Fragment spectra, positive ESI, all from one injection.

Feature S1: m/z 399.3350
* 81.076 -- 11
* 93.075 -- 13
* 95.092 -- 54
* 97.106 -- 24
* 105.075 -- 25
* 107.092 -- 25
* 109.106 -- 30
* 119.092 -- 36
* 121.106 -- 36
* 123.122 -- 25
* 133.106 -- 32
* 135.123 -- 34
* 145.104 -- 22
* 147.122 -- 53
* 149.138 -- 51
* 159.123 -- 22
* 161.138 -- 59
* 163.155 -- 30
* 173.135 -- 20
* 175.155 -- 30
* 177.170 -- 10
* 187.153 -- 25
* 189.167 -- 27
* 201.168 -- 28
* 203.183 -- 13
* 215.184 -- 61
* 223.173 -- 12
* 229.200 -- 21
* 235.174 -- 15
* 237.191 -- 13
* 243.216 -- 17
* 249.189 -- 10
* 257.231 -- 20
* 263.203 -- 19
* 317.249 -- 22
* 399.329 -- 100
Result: By mass alone: 163.155 C6H19N4O+. It comes off at 7.1 min.

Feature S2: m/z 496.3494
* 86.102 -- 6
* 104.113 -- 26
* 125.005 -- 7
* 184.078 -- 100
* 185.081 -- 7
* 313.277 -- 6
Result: Candidate ion formulas, none certain: C28H50NO4S+ 0.08. It comes off at 6.7 min.

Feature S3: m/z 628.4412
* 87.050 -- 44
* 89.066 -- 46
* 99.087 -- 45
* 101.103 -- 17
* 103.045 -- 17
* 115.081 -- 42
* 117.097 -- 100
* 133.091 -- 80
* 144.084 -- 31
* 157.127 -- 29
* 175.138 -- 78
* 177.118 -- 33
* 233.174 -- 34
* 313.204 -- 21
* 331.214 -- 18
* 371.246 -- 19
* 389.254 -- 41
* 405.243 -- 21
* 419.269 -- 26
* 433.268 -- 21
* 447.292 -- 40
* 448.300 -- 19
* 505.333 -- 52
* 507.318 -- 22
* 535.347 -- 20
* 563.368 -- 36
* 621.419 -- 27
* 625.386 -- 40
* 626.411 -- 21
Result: Reads as siloxane background ion. A better scan would help confirm this. It comes off at 9.0 min.

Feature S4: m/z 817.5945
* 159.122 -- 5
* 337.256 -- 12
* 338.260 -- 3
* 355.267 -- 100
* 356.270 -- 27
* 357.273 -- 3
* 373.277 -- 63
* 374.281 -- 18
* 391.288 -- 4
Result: Tentative composition C48H81O10+. A better scan would help confirm this. It comes off at 5.1 min.
Structure candidates for C24H40O5 [2M+H]+, most likely first: Muricholic acid, CC(CCC(=O)O)C1CCC2C3C(O)C(O)C4CC(O)CCC4(C)C3CCC12C: 30%; CC(CCC(=O)O)C1CCC2C3C(O)CC4CC(O)CCC4(C)C3C(O)CC12C: 5%; not listed: 65%
Fragment ions: 337.256 C24H33O+; 355.267 C24H35O2+; 373.277 C24H37O3+

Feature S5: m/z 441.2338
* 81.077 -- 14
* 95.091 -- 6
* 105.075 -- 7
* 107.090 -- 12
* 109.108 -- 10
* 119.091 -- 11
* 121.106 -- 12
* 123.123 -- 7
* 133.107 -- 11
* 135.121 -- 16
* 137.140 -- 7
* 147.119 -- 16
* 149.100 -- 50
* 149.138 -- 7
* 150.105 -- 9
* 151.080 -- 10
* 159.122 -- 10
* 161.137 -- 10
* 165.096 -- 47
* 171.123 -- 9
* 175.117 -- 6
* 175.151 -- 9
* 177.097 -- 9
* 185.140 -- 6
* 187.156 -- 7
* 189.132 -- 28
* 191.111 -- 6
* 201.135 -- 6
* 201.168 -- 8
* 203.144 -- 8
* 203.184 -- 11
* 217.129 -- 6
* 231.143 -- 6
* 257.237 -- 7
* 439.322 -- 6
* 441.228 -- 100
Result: Candidate ion formulas, none certain: C23H37O6S+ 0.17. It comes off at 7.0 min.

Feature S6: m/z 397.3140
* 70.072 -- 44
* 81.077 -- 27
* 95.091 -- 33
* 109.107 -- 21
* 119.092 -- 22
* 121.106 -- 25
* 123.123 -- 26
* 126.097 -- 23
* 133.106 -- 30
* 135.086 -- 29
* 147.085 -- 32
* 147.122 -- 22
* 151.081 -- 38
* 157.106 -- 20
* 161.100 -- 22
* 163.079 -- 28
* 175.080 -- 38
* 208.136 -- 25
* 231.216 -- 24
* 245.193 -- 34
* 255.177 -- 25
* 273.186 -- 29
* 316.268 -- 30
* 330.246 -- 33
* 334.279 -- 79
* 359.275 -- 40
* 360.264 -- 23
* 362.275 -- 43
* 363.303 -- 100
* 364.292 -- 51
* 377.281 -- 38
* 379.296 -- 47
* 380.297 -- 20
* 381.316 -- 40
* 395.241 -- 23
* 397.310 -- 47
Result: Tentative composition C27H41O2+. A better scan would help confirm this. Much of the strong signal is not assigned to this ion. It comes off at 5.0 min.

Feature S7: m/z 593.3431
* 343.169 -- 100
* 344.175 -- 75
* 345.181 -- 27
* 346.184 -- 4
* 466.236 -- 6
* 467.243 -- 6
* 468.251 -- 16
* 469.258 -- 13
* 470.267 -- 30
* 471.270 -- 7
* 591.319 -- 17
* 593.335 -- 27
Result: Ion C33H45N4O6+, likely [M+H]+ of C33H44N4O6; structure open. Likely class: Tetrapyrroles and derivatives. It comes off at 4.4 min.
Structure candidates for C33H44N4O6 [M+H]+, most likely first: CCC1=C(C)C(=O)NC1CC1=NC(=Cc2[nH]c(CC3NC(=O)C(CC)C3C)c(C)c2CCC(=O)O)C(CCC(=O)O)=C1C (in silico): 12%; CCC=C(C)C(Cc1[nH]c(C=C2N=C(CC3NC(=O)C(C)=C3CC)C(C)=C2CCC(=O)O)c(CCC(=O)O)c1C)NC=O: 4%; not listed: 84%
Fragment ions: 467.243 C28H35O6+; 468.251 C26H34N3O5+; 469.258 C28H37O6+; 470.267 C26H36N3O5+; 593.335 C33H45N4O6+ (precursor)

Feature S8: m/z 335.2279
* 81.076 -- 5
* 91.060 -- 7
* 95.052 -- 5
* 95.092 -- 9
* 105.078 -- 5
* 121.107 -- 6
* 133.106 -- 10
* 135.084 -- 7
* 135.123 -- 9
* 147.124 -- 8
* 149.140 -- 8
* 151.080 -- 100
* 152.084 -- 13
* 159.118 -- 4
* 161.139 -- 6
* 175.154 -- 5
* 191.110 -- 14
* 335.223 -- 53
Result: By mass alone: 149.140 C5H17N4O+, 147.124 C5H15N4O+. Candidate ion formulas, none certain: C17H35O4S+ 0.10. It comes off at 6.1 min.

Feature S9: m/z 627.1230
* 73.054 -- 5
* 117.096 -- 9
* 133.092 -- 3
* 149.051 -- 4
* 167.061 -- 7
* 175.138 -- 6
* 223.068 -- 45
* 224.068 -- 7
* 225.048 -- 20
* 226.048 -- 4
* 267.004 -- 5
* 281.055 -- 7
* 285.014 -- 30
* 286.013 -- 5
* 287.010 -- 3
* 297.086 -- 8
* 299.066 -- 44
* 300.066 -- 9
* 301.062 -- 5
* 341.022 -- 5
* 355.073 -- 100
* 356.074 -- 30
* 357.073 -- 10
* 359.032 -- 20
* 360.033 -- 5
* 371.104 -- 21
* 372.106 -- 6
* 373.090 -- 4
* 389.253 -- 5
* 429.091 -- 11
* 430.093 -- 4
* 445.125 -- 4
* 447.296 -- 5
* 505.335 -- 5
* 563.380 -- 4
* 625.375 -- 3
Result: Reads as siloxane background ion. It comes off at 9.1 min.

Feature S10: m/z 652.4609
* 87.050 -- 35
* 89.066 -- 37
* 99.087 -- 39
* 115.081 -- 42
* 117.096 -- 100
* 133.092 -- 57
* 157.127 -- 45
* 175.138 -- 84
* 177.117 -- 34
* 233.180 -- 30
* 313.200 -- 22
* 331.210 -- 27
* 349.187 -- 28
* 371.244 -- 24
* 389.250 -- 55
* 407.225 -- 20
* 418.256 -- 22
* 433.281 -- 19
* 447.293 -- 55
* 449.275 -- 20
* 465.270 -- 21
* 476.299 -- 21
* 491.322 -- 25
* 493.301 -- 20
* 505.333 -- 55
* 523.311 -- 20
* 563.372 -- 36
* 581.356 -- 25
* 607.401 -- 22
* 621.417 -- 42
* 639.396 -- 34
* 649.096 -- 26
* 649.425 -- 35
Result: Mass differences fit CH5N to 621.417, C2H7N to 607.401. It comes off at 9.4 min.

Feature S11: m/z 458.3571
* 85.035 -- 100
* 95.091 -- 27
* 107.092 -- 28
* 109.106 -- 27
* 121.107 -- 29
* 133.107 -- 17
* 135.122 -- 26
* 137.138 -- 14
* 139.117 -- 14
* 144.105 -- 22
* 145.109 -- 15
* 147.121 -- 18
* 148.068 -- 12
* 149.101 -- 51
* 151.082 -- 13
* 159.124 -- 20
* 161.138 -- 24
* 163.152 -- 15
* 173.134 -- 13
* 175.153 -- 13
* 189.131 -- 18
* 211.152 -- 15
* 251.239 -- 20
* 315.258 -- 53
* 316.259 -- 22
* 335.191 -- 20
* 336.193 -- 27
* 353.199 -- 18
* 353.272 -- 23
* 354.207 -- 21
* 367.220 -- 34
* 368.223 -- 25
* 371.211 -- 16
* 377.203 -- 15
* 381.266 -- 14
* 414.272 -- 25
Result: By mass alone: 173.134 C13H17+, 159.124 C6H15N4O+. It comes off at 5.9 min.

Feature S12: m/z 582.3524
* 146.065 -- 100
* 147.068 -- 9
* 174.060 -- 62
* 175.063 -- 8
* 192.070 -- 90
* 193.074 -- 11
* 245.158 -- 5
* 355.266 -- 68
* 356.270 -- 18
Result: Tentative composition C30H50N3O6S+. The selected precursor is its M+2 isotope peak. It comes off at 6.3 min.

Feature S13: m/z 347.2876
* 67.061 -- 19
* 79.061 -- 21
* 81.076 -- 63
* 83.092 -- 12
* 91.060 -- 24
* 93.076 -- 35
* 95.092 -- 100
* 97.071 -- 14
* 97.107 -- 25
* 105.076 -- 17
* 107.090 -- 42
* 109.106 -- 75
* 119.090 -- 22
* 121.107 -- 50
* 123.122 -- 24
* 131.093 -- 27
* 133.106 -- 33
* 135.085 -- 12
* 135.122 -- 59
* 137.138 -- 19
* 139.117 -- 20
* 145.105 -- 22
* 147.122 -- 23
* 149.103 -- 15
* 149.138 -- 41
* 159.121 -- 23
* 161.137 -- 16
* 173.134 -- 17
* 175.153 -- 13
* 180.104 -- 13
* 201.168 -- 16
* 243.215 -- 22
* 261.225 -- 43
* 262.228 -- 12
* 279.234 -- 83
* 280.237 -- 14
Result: Unassigned. It comes off at 5.6 min.

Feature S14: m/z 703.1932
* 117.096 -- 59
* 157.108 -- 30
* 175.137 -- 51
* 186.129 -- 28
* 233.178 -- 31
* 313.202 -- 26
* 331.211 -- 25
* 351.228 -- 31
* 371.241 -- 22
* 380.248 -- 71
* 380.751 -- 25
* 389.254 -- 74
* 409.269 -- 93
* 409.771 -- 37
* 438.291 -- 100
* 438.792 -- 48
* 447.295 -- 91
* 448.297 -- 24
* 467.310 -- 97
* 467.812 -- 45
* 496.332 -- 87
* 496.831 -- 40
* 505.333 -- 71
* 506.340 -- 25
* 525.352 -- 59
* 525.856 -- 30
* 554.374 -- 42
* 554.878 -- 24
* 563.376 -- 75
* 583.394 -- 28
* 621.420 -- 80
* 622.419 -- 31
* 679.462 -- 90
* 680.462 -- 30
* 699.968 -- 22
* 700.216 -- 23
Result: Unknown. It comes off at 11.5 min.

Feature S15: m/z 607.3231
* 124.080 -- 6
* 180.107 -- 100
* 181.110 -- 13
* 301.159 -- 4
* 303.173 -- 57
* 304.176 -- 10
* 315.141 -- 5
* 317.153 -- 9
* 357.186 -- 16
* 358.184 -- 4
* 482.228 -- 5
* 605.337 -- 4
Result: Ion C33H43N4O7+, likely [M+H]+ of C33H42N4O7; structure open. It comes off at 4.7 min.

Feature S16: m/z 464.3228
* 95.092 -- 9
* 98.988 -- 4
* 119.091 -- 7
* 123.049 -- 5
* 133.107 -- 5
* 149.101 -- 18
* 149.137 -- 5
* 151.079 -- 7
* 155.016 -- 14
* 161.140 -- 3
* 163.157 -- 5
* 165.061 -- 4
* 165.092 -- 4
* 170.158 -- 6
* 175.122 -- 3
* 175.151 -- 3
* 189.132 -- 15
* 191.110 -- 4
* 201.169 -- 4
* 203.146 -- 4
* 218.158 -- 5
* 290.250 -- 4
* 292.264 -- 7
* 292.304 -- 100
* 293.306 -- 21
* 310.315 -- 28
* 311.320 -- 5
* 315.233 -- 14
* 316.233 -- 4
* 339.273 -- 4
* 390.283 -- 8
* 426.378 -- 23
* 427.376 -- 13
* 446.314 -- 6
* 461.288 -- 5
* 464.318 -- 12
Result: Candidate ion formulas, none certain: C27H46NO3S+ 0.46. It comes off at 7.0 min.

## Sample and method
Source: Mus musculus
Instrument: impact
Sample metadata: method: LC-MS C18 positive ESI, maXis Impact; extract: 50% methanol; material: feces; time: day 24 post-infection; infection phase: post; latitude and longitude as deposited: 32.84 N, 117.26 W; health: Chagas disease (infected); treatment: Trypanosoma cruzi infection (CL+Luc)
Tags: Chagas, fecal, Trypanosoma cruzi
